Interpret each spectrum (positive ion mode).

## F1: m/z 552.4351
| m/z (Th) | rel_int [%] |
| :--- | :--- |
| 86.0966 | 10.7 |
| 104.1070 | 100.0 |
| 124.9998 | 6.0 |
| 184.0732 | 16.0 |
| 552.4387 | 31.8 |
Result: A weak lead: LPC O-21:0, C29H62NO6P, [M+H]+. Elutes at 7.3 min.
Peak formulas, by exact mass: 552.4387 C29H63NO6P+ precursor; 184.0732 C5H15NO4P+; 124.9998 C2H6O4P+; 104.1070 C5H14NO+; 86.0966 C5H12N+

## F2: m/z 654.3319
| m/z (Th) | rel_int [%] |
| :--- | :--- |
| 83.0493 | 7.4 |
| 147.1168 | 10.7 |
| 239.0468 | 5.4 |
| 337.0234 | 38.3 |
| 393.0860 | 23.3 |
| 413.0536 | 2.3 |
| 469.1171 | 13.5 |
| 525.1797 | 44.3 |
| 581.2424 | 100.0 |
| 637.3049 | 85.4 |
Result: [M+NH4]+ of C33H50O8P2; best candidate, uncertain: CC(C)(C)c1ccc(OP2(=O)OCC3(CO2)COP(=O)(Oc2ccc(C(C)(C)C)cc2C(C)(C)C)OC3)c(C(C)(C)C)c1. Class: Organic phosphoric acids and derivatives. Elutes at 7.4 min.
Peak formulas, by exact mass: 637.3049 C33H51O8P2+ (loss of NH3); 581.2424 C29H43O8P2+ (loss of C4H11N); 525.1797 C25H35O8P2+ (loss of C8H19N); 469.1171 C21H27O8P2+ (loss of C12H27N); 393.0860 C15H23O8P2+; 337.0234 C11H15O8P2+; 239.0468 C11H12O4P+; 147.1168 C11H15+; 83.0493 C5H7O+
Candidates for C33H50O8P2 [M+NH4]+, with the chance of each: CC(C)(C)c1ccc(OP2(=O)OCC3(CO2)COP(=O)(Oc2ccc(C(C)(C)C)cc2C(C)(C)C)OC3)c(C(C)(C)C)c1: 66%; other: 34%

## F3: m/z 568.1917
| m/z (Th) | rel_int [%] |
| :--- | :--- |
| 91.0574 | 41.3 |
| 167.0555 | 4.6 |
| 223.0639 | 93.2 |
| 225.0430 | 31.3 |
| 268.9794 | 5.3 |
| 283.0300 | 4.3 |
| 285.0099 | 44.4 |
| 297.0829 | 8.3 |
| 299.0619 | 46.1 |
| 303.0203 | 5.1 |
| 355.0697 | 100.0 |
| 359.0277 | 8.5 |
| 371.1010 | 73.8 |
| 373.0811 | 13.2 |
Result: Reads as siloxane background ion. Elutes at 7.6 min.

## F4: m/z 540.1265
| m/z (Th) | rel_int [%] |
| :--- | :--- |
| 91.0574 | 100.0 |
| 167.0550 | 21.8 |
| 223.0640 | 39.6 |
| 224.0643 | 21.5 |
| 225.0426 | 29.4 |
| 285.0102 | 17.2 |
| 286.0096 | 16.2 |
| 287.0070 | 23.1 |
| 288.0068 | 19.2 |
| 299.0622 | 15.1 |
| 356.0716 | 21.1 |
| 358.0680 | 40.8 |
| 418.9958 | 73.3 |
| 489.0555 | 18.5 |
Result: Reads as siloxane background ion. This scan alone may not settle the call. Elutes at 7.6 min.

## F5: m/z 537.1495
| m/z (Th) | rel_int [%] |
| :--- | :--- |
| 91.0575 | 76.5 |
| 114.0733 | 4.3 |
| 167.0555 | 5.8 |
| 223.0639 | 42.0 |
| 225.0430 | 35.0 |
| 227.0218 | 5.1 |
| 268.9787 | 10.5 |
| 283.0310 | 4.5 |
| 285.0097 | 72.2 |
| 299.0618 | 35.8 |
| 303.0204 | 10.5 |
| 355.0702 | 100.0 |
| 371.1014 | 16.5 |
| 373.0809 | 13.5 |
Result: Reads as siloxane background ion. Elutes at 7.6 min.

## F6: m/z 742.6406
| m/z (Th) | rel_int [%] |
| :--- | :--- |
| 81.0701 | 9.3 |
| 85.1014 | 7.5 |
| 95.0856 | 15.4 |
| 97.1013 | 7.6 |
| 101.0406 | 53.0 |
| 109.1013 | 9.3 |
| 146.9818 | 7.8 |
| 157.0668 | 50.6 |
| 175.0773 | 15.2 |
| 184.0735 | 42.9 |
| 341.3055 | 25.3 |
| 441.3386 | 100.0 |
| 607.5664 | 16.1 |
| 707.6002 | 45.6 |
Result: Fragments with one fitting formula: 109.1013 C8H13+, 97.1013 C7H13+, 95.0856 C7H11+, 85.1014 C6H13+, 81.0701 C6H9+. Elutes at 7.9 min.

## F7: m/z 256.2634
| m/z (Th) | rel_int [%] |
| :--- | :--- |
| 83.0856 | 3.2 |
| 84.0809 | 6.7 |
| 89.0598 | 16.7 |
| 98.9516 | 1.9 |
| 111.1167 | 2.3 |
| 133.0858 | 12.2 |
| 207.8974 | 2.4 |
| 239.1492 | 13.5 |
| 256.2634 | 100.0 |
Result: Ion formula probably C16H34NO+. Elutes at 8.1 min.

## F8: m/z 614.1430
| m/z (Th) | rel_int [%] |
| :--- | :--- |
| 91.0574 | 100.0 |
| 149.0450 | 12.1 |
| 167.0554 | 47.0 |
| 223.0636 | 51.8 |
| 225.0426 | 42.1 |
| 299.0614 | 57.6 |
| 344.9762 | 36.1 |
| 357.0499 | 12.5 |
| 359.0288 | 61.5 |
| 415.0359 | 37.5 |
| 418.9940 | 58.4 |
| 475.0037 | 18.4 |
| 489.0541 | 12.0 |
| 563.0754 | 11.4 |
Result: Reads as siloxane background ion. Elutes at 8.6 min.

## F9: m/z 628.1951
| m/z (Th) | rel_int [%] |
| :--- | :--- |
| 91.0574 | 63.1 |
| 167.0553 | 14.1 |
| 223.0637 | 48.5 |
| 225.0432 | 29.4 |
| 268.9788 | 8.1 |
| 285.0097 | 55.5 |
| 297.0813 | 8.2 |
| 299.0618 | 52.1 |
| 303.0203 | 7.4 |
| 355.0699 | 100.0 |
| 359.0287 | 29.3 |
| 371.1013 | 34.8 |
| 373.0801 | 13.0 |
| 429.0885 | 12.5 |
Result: Reads as siloxane background ion. Elutes at 8.6 min.

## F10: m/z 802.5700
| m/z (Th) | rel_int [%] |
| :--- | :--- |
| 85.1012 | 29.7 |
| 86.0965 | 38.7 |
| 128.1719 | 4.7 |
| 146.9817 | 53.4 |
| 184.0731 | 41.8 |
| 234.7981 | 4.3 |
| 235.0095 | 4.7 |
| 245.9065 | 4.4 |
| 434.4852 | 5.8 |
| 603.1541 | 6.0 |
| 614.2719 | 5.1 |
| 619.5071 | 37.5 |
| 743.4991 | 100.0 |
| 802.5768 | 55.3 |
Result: Ion formula probably C45H82NNaO7P+. Elutes at 8.6 min.
Peak formulas, by exact mass: 802.5768 C45H82NNaO7P+ precursor; 743.4991 C42H73NaO7P+ (loss of C3H9N); 146.9817 C2H5NaO4P+; 86.0965 C5H12N+; 85.1012 C6H13+

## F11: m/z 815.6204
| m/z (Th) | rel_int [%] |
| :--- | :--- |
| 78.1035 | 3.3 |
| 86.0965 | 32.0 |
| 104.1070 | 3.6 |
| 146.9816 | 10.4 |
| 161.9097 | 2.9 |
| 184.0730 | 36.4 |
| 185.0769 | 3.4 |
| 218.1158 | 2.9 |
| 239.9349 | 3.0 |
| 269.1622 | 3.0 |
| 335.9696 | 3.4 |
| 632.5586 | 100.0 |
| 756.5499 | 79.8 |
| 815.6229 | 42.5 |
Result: Ion C43H89N2NaO8P+, likely [M+Na]+ of C43H89N2O8P; structure open. Class: Sphingolipids. Elutes at 8.8 min.
Peak formulas, by exact mass: 815.6229 C43H89N2NaO8P+ precursor; 756.5499 C40H80NNaO8P+ (loss of C3H9N); 146.9816 C2H5NaO4P+; 86.0965 C5H12N+

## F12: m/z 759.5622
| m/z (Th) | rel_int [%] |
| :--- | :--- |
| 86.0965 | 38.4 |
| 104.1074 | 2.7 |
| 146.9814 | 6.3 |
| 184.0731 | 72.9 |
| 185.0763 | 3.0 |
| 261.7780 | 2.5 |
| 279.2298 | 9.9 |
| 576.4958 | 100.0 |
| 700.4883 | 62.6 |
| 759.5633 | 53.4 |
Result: A weak lead: SM 34:0;O4, C39H81N2O8P, [M+Na]+. Elutes at 8.8 min.
Peak formulas, by exact mass: 759.5633 C39H81N2NaO8P+ precursor; 700.4883 C36H72NNaO8P+ (loss of C3H9N); 279.2298 C16H32NaO2+; 146.9814 C2H5NaO4P+; 86.0965 C5H12N+

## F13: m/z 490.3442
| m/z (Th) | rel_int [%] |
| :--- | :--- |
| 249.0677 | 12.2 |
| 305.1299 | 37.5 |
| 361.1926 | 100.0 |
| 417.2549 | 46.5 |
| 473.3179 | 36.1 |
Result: Ion formula probably C29H49NO3P+. Class: Benzene and substituted derivatives. Elutes at 9.0 min.
Peak formulas, by exact mass: 473.3179 C29H46O3P+ (loss of NH3); 417.2549 C25H38O3P+ (loss of C4H11N); 361.1926 C21H30O3P+ (loss of C8H19N); 305.1299 C17H22O3P+ (loss of C12H27N); 249.0677 C13H14O3P+
Candidates for C29H45O3P [M+NH4]+, with the chance of each: bis(2,4-ditert-butylphenyl) methyl phosphite, COP(Oc1ccc(C(C)(C)C)cc1C(C)(C)C)Oc1ccc(C(C)(C)C)cc1C(C)(C)C: 30%; CC(C)(C)c1ccc(OP(C)(=O)Oc2ccc(C(C)(C)C)cc2C(C)(C)C)c(C(C)(C)C)c1: 11%; other: 59%

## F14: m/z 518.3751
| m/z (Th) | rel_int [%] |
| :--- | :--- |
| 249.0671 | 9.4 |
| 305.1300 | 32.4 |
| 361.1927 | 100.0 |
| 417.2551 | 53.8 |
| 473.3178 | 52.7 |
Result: Losses from the precursor: C2H7N to 473.3178. Candidate ion formulas, none certain: C31H53NO3P+ (score 0.20, explains 100%). Elutes at 9.1 min.

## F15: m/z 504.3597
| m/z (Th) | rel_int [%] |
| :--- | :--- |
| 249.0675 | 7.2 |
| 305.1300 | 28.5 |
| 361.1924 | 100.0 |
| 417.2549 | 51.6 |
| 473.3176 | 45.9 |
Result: Losses from the precursor: CH5N to 473.3176. Candidate ion formulas, none certain: C30H51NO3P+ (score 0.24, explains 100%). Elutes at 9.1 min.

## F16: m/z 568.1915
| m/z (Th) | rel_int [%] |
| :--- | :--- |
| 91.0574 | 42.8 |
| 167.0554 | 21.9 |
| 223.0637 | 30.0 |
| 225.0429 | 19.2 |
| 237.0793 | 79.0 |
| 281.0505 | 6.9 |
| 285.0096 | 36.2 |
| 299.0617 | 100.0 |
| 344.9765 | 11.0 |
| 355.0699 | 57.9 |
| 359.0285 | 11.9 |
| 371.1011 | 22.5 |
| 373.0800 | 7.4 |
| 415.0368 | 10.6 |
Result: Reads as siloxane background ion. Elutes at 9.1 min.

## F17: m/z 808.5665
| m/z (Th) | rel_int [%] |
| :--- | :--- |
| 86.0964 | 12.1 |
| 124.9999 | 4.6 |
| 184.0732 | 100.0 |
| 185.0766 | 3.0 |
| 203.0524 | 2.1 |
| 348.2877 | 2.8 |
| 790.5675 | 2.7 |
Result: Tentatively CCCCCCCCCCCCCCCC(=O)OCC(COP(=O)([O-])OCC[N+](C)(C)C)OC(=O)CCCCCCCC1OOC(CCCCCCCC)O1 or a related isomer (C42H82NO11P, [M+H]+). Class: Glycerophospholipids. Elutes at 9.3 min.
Peak formulas, by exact mass: 184.0732 C5H15NO4P+; 124.9999 C2H6O4P+; 86.0964 C5H12N+

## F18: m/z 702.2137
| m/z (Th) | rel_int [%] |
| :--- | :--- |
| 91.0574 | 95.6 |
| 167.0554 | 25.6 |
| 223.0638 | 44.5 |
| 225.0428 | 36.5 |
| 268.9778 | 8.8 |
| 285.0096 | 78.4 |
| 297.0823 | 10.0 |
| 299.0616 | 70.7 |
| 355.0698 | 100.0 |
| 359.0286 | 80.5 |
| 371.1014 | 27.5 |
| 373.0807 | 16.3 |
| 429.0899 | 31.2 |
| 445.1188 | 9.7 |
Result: Reads as siloxane background ion. Elutes at 9.6 min.

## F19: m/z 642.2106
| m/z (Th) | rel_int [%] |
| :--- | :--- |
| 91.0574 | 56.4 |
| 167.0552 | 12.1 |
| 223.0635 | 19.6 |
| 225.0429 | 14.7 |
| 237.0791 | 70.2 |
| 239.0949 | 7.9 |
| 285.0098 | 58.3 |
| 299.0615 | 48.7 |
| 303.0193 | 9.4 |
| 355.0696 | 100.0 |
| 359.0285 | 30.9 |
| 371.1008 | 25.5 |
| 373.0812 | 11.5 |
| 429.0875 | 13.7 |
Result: Reads as siloxane background ion. Elutes at 10.0 min.

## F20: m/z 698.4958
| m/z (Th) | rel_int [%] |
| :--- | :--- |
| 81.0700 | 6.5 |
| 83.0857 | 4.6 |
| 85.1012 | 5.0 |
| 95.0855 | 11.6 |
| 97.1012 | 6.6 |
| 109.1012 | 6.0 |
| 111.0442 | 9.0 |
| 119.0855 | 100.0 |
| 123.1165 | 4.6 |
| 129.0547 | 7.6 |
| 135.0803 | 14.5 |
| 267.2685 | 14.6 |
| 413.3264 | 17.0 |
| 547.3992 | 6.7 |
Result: Tentatively CCCCCCCCCCCCCCCCCC(=O)OCC(O)C1OC(c2ccc(C)c(C)c2)OC2COC(c3ccc(C)c(C)c3)OC21 or a related isomer (C42H64O7, [M+NH4]+). Elutes at 10.6 min.
Peak formulas, by exact mass: 547.3992 C33H55O6+ (loss of C9H13NO); 413.3264 C24H45O5+; 267.2685 C18H35O+; 135.0803 C9H11O+; 129.0547 C6H9O3+; 123.1165 C9H15+; 119.0855 C9H11+; 111.0442 C6H7O2+; 109.1012 C8H13+; 97.1012 C7H13+; 95.0855 C7H11+; 85.1012 C6H13+; 83.0857 C6H11+; 81.0700 C6H9+
Candidates for C42H64O7 [M+NH4]+, with the chance of each: CCCCCCCCCCCCCCCCCC(=O)OCC(O)C1OC(c2ccc(C)c(C)c2)OC2COC(c3ccc(C)c(C)c3)OC21: 57%; other: 43%

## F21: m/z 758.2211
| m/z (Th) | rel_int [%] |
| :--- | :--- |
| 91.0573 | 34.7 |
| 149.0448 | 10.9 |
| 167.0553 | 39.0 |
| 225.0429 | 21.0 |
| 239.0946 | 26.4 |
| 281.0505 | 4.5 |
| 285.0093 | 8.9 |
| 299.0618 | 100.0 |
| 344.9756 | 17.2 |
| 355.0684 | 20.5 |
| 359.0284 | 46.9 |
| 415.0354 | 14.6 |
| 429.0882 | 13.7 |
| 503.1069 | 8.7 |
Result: Reads as siloxane background ion. Elutes at 10.7 min.

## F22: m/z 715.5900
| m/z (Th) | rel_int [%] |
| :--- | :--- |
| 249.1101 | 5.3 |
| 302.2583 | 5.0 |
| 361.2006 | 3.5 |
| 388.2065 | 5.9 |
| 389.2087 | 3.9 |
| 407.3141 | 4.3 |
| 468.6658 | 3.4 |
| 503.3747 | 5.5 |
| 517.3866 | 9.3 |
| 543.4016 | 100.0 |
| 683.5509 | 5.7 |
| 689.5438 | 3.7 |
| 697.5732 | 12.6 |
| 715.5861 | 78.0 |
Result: Candidate ion formulas, none certain: C45H79O6+ (score 0.12, explains 53%). Elutes at 10.8 min.

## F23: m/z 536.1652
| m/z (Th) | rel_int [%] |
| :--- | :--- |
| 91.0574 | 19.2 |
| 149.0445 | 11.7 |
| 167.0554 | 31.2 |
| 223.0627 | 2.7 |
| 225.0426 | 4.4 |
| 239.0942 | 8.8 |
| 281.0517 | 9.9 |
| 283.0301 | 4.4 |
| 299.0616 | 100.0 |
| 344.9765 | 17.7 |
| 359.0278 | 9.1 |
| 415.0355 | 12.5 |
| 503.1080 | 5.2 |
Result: Reads as siloxane background ion. Elutes at 10.9 min.

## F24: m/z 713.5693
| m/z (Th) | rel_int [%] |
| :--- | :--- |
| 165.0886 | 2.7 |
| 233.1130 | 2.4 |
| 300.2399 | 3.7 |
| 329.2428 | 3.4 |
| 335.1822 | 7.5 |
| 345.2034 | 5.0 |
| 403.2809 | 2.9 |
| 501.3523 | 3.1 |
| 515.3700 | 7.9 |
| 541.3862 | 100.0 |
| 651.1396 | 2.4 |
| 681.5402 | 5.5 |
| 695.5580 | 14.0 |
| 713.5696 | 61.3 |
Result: Losses from the precursor: H2O to 695.5580. Candidate ion formulas, none certain: C40H77N2O8+ (score 0.41, explains 84%). Elutes at 11.1 min.

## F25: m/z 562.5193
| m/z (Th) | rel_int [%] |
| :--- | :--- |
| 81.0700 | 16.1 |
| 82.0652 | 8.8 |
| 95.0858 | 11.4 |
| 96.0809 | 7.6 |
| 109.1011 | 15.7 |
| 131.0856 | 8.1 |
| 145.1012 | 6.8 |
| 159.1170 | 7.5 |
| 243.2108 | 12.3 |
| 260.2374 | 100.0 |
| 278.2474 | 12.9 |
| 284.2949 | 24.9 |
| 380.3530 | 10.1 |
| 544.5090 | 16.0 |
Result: A weak lead: Cer 36:3;O2, C36H67NO3, [M+H]+. Elutes at 11.3 min.
Peak formulas, by exact mass: 544.5090 C36H66NO2+ (loss of H2O); 380.3530 C24H46NO2+ (loss of C12H22O); 284.2949 C18H38NO+; 278.2474 C18H32NO+; 260.2374 C18H30N+; 243.2108 C18H27+; 159.1170 C12H15+; 145.1012 C11H13+; 131.0856 C10H11+; 109.1011 C8H13+; 96.0809 C6H10N+; 95.0858 C7H11+; 82.0652 C5H8N+; 81.0700 C6H9+

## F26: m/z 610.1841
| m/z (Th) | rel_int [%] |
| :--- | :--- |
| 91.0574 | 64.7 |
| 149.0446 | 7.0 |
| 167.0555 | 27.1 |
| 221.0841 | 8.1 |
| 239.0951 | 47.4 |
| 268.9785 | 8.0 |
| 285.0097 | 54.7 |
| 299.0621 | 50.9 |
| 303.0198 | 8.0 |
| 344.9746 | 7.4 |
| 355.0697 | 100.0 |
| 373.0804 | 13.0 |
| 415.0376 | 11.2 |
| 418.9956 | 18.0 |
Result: Reads as siloxane background ion. Elutes at 11.5 min.

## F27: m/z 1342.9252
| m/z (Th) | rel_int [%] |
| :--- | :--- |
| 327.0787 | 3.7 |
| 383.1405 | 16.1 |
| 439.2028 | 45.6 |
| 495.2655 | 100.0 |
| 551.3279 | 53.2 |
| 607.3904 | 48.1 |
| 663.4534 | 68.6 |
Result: Ion formula C84H130NO8P2+; adduct and structure open. This ion alone may not settle the call. Some main peaks are unassigned, so the spectrum may be mixed. Elutes at 11.8 min.

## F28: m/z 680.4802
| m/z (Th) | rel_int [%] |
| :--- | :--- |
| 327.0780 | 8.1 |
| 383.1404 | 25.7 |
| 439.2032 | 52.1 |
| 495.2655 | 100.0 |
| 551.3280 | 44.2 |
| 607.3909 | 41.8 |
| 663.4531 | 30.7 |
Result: [M+NH4]+ of C42H63O4P, probably Tris(2,4-di-tert-butylphenyl)phosphate, CC(C)(C)c1ccc(OP(=O)(Oc2ccc(C(C)(C)C)cc2C(C)(C)C)Oc2ccc(C(C)(C)C)cc2C(C)(C)C)c(C(C)(C)C)c1. Class: Organic phosphoric acids and derivatives. Elutes at 11.8 min.
Peak formulas, by exact mass: 663.4531 C42H64O4P+ (loss of NH3); 607.3909 C38H56O4P+ (loss of C4H11N); 551.3280 C34H48O4P+ (loss of C8H19N); 495.2655 C30H40O4P+ (loss of C12H27N); 439.2032 C26H32O4P+; 383.1404 C22H24O4P+; 327.0780 C18H16O4P+
Candidates for C42H63O4P [M+NH4]+, with the chance of each: Tris(2,4-di-tert-butylphenyl)phosphate, CC(C)(C)c1ccc(OP(=O)(Oc2ccc(C(C)(C)C)cc2C(C)(C)C)Oc2ccc(C(C)(C)C)cc2C(C)(C)C)c(C(C)(C)C)c1: 84%; other: 16%

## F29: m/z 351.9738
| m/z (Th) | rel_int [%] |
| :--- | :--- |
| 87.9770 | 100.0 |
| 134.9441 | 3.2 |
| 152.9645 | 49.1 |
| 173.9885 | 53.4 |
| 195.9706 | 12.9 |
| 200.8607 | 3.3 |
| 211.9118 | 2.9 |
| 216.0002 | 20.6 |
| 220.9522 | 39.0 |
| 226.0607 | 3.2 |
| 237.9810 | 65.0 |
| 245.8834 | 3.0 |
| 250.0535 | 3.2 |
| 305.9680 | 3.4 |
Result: Reads as inorganic or metal-containing ion. Elutes at 11.9 min.

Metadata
Source: Tunicata
MS platform: Q Exactive
Preparation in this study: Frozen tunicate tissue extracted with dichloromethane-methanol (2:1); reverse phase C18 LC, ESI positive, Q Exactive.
Material: tunicate tissue
Strain: Didemnum sp 006 RSA SPN Brightorangecrust
Method: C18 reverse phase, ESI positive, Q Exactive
Extract: dichloromethane-methanol (2:1)
Title: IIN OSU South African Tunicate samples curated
